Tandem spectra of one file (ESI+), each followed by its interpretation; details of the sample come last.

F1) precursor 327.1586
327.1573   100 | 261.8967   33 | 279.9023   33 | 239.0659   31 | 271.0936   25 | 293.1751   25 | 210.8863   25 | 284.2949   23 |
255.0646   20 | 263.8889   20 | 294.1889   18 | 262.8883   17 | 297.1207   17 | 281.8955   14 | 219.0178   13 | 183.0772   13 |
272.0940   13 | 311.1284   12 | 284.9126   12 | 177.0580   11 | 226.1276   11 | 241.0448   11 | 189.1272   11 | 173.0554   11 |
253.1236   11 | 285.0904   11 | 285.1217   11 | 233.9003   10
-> Tentative composition C20H23O4+. This scan alone may not settle the call. Much of the strong signal is not assigned to this ion. Elutes at 697 s.

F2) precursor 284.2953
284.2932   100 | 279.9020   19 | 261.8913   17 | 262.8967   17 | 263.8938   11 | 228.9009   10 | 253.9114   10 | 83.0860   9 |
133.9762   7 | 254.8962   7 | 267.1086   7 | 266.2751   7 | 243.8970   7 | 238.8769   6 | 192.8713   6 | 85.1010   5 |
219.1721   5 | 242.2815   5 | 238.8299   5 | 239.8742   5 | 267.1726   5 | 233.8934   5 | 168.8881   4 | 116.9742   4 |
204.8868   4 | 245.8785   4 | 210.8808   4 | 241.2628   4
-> Tentative composition C18H38NO+. Elutes at 690 s.

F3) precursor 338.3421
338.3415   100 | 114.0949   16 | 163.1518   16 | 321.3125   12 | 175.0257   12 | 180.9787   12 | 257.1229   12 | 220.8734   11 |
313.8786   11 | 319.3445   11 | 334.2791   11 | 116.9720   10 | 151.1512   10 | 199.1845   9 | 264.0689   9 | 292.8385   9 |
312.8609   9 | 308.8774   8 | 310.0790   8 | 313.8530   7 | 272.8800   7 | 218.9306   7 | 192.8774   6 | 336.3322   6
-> Tentative composition C22H44NO+. This scan alone may not settle the call. Elutes at 688 s.

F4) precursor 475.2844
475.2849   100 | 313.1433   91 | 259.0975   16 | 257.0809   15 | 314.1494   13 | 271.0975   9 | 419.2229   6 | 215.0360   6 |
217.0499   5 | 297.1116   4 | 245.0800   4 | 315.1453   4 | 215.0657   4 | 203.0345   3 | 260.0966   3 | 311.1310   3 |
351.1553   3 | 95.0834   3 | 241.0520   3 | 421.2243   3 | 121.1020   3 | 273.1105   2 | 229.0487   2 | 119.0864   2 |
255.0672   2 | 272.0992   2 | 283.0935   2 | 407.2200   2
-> Candidate ion formulas, none certain: C23H43N2O6S+, score 0.12. Elutes at 676 s.

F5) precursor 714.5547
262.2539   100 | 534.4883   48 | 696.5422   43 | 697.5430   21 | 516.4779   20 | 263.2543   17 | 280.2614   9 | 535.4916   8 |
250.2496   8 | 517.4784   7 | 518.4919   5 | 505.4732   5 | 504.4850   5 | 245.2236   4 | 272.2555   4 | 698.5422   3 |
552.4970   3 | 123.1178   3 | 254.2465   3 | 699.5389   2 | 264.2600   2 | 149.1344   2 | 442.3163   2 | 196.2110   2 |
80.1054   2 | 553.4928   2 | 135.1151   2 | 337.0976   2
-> A weak lead: HexCer 34:2;O3, C40H75NO9, [M+H]+. Elutes at 700 s.
Peak assignments: 262.2539 C18H32N+ | 280.2614 C18H34NO+ | 505.4732 C37H61+ | 516.4779 C34H62NO2+ loss of C6H14O7 | 518.4919 C34H64NO2+ loss of C6H12O7 | 534.4883 C34H64NO3+ loss of C6H12O6 | 696.5422 C40H74NO8+ loss of H2O

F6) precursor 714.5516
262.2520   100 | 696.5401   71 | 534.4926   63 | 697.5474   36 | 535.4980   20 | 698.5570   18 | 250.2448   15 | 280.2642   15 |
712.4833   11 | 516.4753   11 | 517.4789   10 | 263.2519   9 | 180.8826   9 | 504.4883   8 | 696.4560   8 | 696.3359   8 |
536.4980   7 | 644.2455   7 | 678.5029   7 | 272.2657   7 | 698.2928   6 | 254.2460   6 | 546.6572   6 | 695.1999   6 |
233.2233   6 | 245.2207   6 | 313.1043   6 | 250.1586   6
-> A weak lead: HexCer 34:2;O3, C40H75NO9, [M+H]+. Elutes at 704 s.
Peak assignments: 250.1586 C18H20N+ | 254.2460 C16H32NO+ | 262.2520 C18H32N+ | 280.2642 C18H34NO+ | 516.4753 C34H62NO2+ loss of C6H14O7 | 696.5401 C40H74NO8+ loss of H2O

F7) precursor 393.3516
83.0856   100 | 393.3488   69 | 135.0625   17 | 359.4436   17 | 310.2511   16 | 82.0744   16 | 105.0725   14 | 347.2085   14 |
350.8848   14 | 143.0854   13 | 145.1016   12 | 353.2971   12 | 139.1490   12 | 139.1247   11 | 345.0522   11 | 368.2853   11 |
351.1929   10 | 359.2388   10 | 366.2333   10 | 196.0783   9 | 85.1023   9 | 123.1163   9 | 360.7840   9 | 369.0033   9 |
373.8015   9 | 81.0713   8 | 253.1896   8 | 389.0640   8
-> By mass alone: 145.1016 C11H13+, 143.0854 C11H11+, 139.1490 C10H19+, 123.1163 C9H15+, 85.1023 C6H13+, 83.0856 C6H11+. Elutes at 668 s.

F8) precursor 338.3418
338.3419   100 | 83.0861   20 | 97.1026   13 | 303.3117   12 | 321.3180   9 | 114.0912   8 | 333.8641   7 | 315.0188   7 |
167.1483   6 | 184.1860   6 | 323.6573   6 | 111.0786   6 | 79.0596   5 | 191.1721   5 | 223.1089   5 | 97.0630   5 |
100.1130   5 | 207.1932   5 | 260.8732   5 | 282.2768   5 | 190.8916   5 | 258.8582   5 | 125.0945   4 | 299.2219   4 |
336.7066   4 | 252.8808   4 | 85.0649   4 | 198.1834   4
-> Tentative composition C22H44NO+. Elutes at 681 s.

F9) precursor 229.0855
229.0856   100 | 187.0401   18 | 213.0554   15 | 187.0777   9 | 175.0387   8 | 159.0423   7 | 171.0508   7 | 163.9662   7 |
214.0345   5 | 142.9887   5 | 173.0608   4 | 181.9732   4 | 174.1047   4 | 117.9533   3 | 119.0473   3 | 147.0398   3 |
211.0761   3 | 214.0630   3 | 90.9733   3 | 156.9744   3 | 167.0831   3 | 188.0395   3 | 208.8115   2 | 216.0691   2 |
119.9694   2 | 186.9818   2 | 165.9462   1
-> Likely formula C14H12O3 ([M+H]+, ion C14H13O3+). Elutes at 677 s.

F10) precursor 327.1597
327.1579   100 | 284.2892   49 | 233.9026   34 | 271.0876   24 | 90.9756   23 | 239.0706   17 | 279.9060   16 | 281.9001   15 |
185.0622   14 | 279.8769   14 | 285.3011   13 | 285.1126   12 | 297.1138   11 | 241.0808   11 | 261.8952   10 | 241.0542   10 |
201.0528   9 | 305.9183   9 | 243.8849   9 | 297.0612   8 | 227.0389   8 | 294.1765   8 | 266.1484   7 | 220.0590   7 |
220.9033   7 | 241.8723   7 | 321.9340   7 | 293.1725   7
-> Tentative composition C20H23O4+. Much of the strong signal is not assigned to this ion. Elutes at 696 s.

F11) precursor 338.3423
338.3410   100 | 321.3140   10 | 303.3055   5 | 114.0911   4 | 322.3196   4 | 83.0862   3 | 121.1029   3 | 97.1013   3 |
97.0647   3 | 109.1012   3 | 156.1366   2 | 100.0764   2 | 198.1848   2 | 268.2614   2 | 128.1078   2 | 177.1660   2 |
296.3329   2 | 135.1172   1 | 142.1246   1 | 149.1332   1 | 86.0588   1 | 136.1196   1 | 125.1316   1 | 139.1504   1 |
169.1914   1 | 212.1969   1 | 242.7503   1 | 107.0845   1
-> A weak lead: FA 22:1 amide, C22H43NO, [M+H]+. Elutes at 682 s.
Peak assignments: 83.0862 C6H11+ | 86.0588 C4H8NO+ | 97.0647 C6H9O+ | 97.1013 C7H13+ | 100.0764 C5H10NO+ | 107.0845 C8H11+ | 109.1012 C8H13+ | 114.0911 C6H12NO+ | 125.1316 C9H17+ | 128.1078 C7H14NO+ | 135.1172 C10H15+ | 149.1332 C11H17+ loss of C11H27NO | 156.1366 C9H18NO+ loss of C13H26 | 198.1848 C12H24NO+ loss of C10H20 | 268.2614 C17H34NO+ loss of C5H10 | 296.3329 C20H42N+ loss of C2H2O | 303.3055 C22H39+ loss of H2O + NH3 | 321.3140 C22H41O+ loss of NH3 | 338.3410 precursor

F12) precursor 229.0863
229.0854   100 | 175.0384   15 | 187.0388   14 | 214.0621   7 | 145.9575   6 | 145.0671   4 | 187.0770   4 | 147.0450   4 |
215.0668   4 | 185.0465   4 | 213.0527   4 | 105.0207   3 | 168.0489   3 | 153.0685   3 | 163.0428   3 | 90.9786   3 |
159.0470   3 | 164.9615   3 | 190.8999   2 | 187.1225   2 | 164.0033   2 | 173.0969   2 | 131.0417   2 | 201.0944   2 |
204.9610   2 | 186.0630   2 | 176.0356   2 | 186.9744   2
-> Likely formula C14H12O3 ([M+H]+, ion C14H13O3+). Elutes at 674 s.

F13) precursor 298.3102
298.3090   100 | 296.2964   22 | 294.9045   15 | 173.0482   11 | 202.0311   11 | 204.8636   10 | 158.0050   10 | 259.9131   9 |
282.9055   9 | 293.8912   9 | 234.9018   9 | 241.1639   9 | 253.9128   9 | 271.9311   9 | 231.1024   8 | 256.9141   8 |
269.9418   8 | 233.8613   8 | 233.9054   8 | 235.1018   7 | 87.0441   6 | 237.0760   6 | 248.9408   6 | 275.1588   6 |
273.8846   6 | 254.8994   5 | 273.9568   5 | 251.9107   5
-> Tentative composition C19H40NO+. Elutes at 669 s.

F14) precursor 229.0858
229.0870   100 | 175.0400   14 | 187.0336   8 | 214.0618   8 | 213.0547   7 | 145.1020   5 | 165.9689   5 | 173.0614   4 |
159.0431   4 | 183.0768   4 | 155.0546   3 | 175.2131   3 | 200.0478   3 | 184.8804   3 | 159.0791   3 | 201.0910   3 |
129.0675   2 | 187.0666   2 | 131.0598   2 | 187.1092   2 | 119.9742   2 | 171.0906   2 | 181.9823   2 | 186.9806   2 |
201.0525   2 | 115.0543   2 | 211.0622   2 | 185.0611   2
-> Likely formula C14H12O3 ([M+H]+, ion C14H13O3+). Elutes at 676 s.

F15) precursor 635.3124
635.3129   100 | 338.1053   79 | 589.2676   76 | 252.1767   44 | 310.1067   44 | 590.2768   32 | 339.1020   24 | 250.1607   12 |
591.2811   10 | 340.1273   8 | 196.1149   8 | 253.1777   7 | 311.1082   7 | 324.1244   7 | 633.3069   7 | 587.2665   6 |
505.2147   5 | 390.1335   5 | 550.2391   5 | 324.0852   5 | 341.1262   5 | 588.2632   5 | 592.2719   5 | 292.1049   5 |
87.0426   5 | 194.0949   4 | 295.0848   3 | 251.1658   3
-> Neutral losses: C2H6O to 589.2676. By mass alone: 87.0426 C4H7O2+. Elutes at 675 s.

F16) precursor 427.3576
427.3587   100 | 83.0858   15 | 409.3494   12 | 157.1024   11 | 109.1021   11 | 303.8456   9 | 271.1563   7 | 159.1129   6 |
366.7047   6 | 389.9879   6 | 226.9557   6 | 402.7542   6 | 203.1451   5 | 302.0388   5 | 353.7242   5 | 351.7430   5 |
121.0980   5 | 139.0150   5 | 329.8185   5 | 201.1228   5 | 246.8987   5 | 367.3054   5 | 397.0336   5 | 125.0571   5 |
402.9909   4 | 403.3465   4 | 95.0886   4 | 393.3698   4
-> The ion is C29H47O2+. Elutes at 684 s.

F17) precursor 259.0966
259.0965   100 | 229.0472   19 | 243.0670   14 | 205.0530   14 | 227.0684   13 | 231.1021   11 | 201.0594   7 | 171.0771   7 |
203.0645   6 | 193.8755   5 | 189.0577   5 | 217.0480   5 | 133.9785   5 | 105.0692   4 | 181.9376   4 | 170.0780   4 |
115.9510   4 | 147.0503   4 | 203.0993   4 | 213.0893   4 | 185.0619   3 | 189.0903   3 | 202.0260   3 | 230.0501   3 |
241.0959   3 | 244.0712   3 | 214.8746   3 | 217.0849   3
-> The ion is C15H15O4+. Elutes at 698 s.

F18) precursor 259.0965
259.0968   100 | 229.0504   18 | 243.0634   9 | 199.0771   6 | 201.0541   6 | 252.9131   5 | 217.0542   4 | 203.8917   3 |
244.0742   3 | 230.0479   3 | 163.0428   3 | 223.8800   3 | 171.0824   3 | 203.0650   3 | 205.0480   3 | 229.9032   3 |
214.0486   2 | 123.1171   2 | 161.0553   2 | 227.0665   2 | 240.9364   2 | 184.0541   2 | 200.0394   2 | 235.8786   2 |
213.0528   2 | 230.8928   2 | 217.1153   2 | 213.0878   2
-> Likely formula C15H14O4 ([M+H]+, ion C15H15O4+). Elutes at 701 s.

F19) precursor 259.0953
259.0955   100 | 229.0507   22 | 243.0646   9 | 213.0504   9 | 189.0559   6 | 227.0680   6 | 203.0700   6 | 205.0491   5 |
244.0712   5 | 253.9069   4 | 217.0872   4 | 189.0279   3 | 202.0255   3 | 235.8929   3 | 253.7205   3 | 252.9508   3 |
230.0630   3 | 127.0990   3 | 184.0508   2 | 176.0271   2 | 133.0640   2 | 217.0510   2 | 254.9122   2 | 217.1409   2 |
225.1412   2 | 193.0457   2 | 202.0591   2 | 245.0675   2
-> Tentative composition C15H15O4+. Elutes at 700 s.
Peak assignments: 133.0640 C9H9O+ loss of C6H6O3 | 189.0559 C11H9O3+ loss of C4H6O | 203.0700 C12H11O3+ loss of C3H4O | 205.0491 C11H9O4+ loss of C4H6 | 217.0872 C13H13O3+ loss of C2H2O | 227.0680 C14H11O3+ loss of CH4O | 229.0507 C13H9O4+ loss of C2H6 | 243.0646 C14H11O4+ loss of CH4 | 259.0955 precursor
Possible structures for C15H14O4 [M+H]+ (probability): 5-Methoxyseselin, COc1cc2c(c3oc(=O)ccc13)C=CC(C)(C)O2 (9%) | Xanthoxyletin, COc1c2c(cc3oc(=O)ccc13)OC(C)(C)C=C2 (5%) | Alloxanthoxyletin, COc1cc2oc(=O)ccc2c2c1C=CC(C)(C)O2 (3%) | none of these (83%)

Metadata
Species: Citrus sinensis
Acquired on: maXis 4G
Preparation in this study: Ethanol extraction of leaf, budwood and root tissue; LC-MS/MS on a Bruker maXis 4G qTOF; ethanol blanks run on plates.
This injection: genotype: rootstock Swingle; material: Roots; setting: orchard grove; extract: ethanol; health: Survivor; disease rating: 1; strain: Hamlin scion
Project: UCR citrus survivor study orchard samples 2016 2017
